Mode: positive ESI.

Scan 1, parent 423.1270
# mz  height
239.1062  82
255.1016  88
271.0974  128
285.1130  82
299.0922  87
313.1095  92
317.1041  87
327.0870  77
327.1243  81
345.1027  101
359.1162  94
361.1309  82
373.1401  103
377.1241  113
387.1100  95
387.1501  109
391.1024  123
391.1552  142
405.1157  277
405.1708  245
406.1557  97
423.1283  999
Neutral losses: H2O to 405.1157, HCl to 387.1501. No formula scored well. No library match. RT = 3.7 min

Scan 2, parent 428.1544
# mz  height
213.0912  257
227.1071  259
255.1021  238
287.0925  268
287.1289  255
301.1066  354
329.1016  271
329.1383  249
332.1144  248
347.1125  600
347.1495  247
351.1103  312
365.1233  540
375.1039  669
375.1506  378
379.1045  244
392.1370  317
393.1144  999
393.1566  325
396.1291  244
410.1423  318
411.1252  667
Composition C19H26NO10+; not identified further. RT = 3.6 min

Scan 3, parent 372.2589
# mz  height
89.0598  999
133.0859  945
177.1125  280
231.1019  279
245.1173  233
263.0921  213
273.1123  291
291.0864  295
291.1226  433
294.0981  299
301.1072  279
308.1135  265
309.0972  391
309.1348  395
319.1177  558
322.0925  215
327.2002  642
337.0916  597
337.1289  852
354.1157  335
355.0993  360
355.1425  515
Best ion formula, uncertain: C16H38NO8+. A better scan would help confirm this. Much of the strong signal is not assigned to this ion. RT = 3.3 min

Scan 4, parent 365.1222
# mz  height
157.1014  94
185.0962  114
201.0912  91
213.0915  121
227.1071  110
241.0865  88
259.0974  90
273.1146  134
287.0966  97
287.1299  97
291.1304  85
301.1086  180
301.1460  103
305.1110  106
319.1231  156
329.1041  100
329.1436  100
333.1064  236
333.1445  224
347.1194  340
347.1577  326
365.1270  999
Reads as calcium adduct ion (CaC16H25N2O3S+). Confidence 0.71. RT = 3.5 min

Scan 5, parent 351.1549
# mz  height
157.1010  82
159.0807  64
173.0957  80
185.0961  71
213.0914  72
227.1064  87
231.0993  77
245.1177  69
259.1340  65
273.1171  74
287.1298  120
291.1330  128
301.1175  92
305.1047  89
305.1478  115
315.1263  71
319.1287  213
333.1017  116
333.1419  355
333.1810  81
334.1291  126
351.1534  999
Best ion formula, uncertain: C17H23N2O6+. A better scan would help confirm this. Confidence 0.78. RT = 3.6 min.
Possible structures for C17H22N2O6 [M+H]+ (probability): NC1C2C(CC(=O)O)OCC=C3CN4CCC1(C(=O)C(=O)O)C4CC32, p=0.15; other, p=0.85
Peak formulas, by exact mass: m/z 351.1534 C17H23N2O6+ (precursor); m/z 334.1291 C17H20NO6+ (NH3 lost); m/z 319.1287 C16H19N2O5+ (CH4O lost); m/z 301.1175 C16H17N2O4+ (CH6O2 lost); m/z 291.1330 C15H19N2O4+ (C2H4O2 lost); m/z 245.1177 C15H17O3+; m/z 227.1064 C15H15O2+; m/z 213.0914 C14H13O2+; m/z 185.0961 C13H13O+; m/z 173.0957 C12H13O+; m/z 159.0807 C11H11O+; m/z 157.1010 C12H13+

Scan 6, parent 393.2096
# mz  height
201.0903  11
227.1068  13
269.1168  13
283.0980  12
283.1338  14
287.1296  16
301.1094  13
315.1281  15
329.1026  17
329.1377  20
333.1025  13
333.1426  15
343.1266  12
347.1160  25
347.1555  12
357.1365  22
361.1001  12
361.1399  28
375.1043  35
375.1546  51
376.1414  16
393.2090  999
Best ion formula, uncertain: C16H34NaO9+. This ion alone may not settle the call. RT = 3.6 min

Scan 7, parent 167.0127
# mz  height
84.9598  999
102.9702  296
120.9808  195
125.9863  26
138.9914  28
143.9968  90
Reads as inorganic or metal-containing ion. Confidence 0.80. RT = 3.5 min

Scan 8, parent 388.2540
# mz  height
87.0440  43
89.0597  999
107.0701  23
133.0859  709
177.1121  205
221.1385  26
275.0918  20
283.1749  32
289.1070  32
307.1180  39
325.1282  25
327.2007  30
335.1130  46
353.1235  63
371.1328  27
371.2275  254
Likely Octaethylene glycol, OCCOCCOCCOCCOCCOCCOCCOCCO (C16H34O9, [M+NH4]+). Likely class: Organooxygen compounds. Confidence 0.89. RT = 3.6 min.
Possible structures for C16H34O9 [M+NH4]+ (probability): Octaethylene glycol, OCCOCCOCCOCCOCCOCCOCCOCCO, p=0.89; other, p=0.11
Peak formulas, by exact mass: m/z 371.2275 C16H35O9+ (NH3 lost); m/z 177.1121 C8H17O4+ from *CCOCCOCCOCCO; m/z 133.0859 C6H13O3+ from *CCOCCOCCO; m/z 89.0597 C4H9O2+ from *CCOCCO; m/z 87.0440 C4H7O2+

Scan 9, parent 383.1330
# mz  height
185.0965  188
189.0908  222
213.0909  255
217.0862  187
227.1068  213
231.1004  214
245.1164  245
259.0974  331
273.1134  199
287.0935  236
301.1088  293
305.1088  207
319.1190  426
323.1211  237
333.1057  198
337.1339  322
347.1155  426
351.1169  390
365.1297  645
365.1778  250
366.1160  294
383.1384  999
No formula scored well. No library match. RT = 3.5 min

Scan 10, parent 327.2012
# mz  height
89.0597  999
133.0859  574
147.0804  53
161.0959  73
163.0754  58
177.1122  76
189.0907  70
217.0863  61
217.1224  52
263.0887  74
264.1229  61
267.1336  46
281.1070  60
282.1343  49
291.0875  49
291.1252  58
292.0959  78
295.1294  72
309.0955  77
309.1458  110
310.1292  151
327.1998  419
Tentatively heptaethylene glycol, OCCOCCOCCOCCOCCOCCOCCO or a related isomer (C14H30O8, [M+H]+). Confidence 0.69. RT = 3.3 min.
Possible structures for C14H30O8 [M+H]+ (probability): heptaethylene glycol, OCCOCCOCCOCCOCCOCCOCCO, p=0.14; other, p=0.86
Peak formulas, by exact mass: m/z 327.1998 C14H31O8+ (precursor); m/z 177.1122 C8H17O4+; m/z 163.0754 C10H11O2+; m/z 161.0959 C11H13O+; m/z 147.0804 C10H11O+; m/z 133.0859 C6H13O3+; m/z 89.0597 C4H9O2+

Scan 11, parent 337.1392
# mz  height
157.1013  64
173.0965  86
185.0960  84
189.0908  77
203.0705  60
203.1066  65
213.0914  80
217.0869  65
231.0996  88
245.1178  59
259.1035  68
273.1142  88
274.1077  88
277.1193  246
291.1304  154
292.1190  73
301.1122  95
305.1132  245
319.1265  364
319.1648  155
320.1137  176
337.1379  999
Composition C16H21N2O6+; not identified further. Confidence 0.95. RT = 3.4 min.
Peak formulas, by exact mass: m/z 337.1379 C16H21N2O6+ (precursor); m/z 320.1137 C16H18NO6+ (NH3 lost); m/z 305.1132 C15H17N2O5+ (CH4O lost); m/z 277.1193 C14H17N2O4+ (C2H4O2 lost); m/z 274.1077 C15H16NO4+ (CH5NO2 lost); m/z 245.1178 C15H17O3+ (CH4N2O3 lost); m/z 217.0869 C13H13O3+; m/z 213.0914 C14H13O2+; m/z 203.1066 C13H15O2+; m/z 203.0705 C12H11O3+; m/z 189.0908 C12H13O2+; m/z 185.0960 C13H13O+; m/z 173.0965 C12H13O+; m/z 157.1013 C12H13+

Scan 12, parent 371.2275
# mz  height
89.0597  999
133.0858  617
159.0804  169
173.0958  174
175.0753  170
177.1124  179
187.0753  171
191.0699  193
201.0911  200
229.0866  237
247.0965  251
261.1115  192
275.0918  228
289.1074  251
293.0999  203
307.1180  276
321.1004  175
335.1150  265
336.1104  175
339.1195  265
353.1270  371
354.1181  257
Best ion formula, uncertain: C16H35O9+. Much of the strong signal is not assigned to this ion. RT = 3.6 min

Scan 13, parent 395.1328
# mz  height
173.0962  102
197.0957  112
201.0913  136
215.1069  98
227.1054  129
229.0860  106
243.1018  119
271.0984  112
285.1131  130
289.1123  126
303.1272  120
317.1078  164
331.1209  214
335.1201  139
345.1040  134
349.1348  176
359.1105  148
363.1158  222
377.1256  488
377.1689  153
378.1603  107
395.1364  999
No formula scored well. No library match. RT = 3.6 min

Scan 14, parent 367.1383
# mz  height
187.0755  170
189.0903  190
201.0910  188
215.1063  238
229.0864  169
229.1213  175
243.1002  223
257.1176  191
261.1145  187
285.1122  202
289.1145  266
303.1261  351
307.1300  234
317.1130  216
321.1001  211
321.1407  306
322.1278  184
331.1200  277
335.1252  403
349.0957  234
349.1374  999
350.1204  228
Neutral losses: C6H12O6 to 187.0755. No formula scored well. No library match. RT = 3.4 min

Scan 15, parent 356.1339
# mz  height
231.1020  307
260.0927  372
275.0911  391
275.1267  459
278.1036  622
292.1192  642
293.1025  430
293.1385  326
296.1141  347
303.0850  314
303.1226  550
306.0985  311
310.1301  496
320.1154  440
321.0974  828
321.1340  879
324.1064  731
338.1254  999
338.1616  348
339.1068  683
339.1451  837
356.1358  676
Composition C16H22NO8+; not identified further. RT = 3.5 min

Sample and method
Source given for the study: environmental samples
MS platform: Q Exactive
Setting: Station M
Material: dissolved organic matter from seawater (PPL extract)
Extract: solid phase extraction (PPL), methanol
Method: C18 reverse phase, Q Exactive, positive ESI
Project: Lab ETNP 2017 and 2018
